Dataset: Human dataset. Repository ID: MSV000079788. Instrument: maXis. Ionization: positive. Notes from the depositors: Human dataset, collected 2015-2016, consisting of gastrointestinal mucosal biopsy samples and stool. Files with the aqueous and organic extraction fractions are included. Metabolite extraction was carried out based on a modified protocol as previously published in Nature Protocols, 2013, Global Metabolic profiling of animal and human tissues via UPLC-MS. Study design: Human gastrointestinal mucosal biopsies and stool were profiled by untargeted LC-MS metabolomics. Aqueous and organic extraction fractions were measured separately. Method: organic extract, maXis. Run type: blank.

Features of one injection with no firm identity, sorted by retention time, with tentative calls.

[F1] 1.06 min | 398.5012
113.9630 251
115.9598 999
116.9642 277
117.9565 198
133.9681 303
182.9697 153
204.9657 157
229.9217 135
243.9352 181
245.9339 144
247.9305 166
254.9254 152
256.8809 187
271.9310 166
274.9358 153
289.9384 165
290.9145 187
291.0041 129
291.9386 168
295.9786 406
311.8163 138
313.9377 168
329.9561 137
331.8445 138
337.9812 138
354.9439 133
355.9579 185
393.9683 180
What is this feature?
Likely inorganic or metal-containing ion. A better scan would help confirm this.

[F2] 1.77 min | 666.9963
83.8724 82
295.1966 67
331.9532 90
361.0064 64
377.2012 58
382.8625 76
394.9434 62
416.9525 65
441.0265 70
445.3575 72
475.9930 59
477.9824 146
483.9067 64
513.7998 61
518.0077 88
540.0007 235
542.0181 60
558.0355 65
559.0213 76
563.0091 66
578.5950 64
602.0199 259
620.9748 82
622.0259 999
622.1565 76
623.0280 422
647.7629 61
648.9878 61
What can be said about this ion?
Ranked ion formulas (unconfirmed): C18H20FN2O20S2+ 0.18. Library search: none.

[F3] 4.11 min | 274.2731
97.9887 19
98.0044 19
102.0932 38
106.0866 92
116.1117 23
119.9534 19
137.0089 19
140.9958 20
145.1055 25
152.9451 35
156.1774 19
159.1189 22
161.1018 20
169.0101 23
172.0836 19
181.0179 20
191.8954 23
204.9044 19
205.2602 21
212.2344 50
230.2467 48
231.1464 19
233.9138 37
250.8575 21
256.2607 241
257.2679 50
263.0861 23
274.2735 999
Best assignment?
C16H36NO2+; most likely C16H35NO2 as [M+H]+. No structure assigned.
Peaks:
106.0866 = C4H12NO2+
230.2467 = C14H32NO+ loss of C2H4O
256.2607 = C16H34NO+ loss of H2O
274.2735 = C16H36NO2+ precursor
Ranked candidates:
Palmitic acid, CCCCCCCCCCCCCCCC(=O)O as [M+NH4]+ 16%
Lauryldiethanolamine, CCCCCCCCCCCCN(CCO)CCO as [M+H]+ 8%
something else 76%

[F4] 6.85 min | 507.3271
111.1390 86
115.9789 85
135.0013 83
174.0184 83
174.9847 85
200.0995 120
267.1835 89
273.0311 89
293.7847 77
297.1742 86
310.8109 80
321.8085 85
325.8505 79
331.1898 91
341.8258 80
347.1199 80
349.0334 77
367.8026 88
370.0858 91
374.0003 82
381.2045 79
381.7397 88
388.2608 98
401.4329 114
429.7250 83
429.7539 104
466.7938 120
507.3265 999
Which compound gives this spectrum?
Ion formula probably C27H48NaO7+. Another ion of the same compound would help confirm this.

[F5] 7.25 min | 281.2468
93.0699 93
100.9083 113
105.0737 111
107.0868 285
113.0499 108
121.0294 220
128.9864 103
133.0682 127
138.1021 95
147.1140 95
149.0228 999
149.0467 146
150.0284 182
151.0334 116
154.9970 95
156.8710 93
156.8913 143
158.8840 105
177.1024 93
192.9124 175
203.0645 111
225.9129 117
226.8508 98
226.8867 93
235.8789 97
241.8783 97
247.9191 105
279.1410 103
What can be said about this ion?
Ion formula probably C18H33O2+. Some main peaks are unassigned, so the spectrum may be mixed.

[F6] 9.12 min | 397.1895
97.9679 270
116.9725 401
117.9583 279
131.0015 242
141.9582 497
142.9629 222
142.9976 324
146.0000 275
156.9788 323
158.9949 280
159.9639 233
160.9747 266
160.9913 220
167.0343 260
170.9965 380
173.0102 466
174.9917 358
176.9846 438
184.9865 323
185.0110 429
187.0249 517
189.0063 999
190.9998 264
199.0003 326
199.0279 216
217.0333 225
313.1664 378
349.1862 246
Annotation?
Precursor loses CH4S to 349.1862. Formula: undetermined. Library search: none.

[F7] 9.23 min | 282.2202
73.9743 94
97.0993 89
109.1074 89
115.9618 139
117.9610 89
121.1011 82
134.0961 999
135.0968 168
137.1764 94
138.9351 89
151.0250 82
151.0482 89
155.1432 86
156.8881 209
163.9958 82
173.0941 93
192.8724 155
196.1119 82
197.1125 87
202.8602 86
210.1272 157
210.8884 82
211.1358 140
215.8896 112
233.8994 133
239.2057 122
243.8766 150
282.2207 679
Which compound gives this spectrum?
C20H28N+; most likely C20H27N as [M+H]+. No structure assigned.
Peaks:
121.1011 = C9H13+
134.0961 = C9H12N+
196.1119 = C14H14N+ loss of C6H14
210.1272 = C15H16N+ loss of C5H12
282.2207 = C20H28N+ precursor
Ranked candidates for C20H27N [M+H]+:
N-phenyl-4-(2,4,4-trimethylpentan-2-yl)aniline, CC(C)(C)CC(C)(C)c1ccc(Nc2ccccc2)cc1 30%
DBDPA, CC(C)(C)c1ccc(Nc2ccc(C(C)(C)C)cc2)cc1 30%
something else 40%

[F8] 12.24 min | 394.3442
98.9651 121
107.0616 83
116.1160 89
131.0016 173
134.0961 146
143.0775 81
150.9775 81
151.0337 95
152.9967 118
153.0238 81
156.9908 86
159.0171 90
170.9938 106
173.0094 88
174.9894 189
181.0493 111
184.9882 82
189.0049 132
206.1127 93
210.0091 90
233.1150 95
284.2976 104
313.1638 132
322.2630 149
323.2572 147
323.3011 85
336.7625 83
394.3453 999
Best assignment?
Ion formula probably C28H44N+. A better scan would help confirm this.
